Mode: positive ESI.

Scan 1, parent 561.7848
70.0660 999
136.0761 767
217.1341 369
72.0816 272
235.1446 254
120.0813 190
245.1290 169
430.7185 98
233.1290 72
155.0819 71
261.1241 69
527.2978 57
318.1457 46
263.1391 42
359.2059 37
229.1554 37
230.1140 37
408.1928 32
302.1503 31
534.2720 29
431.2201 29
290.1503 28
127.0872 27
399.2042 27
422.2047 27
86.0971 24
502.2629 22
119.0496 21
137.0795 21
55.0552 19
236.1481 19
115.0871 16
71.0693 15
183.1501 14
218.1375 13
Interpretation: Fragments with one fitting formula: 155.0819 C7H11N2O2+, 136.0761 C8H10NO+, 120.0813 C8H10N+. tR 594 s.

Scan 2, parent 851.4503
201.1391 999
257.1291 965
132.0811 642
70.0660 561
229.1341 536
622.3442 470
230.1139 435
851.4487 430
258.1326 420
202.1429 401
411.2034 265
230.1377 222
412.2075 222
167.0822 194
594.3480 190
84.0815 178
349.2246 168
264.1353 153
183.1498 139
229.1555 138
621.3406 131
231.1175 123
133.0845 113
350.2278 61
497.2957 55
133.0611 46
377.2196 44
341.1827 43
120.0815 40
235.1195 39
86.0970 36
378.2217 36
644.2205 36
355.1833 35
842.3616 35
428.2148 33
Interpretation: Fragments with one fitting formula: 167.0822 C8H11N2O2+, 132.0811 C9H10N+, 84.0815 C5H10N+. tR 594 s.

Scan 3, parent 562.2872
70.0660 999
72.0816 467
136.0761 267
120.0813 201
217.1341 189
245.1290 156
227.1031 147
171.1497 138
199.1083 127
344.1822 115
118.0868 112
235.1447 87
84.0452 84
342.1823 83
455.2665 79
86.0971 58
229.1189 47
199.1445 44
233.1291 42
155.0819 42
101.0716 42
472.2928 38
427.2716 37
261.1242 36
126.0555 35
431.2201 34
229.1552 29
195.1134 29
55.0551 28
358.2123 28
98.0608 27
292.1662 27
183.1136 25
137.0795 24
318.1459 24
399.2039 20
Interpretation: Fragments with one fitting formula: 171.1497 C9H19N2O+, 136.0761 C8H10NO+, 120.0813 C8H10N+, 118.0868 C5H12NO2+, 86.0971 C5H12N+, 84.0452 C4H6NO+. tR 594 s.

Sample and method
Sample origin: Pseudomonas frederiksbergensis
Mass spectrometer: Q Exactive
Preparation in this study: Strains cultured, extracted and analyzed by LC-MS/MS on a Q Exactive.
Strain: OS210
Data set: Tiny Earth JGI strains Batch 1
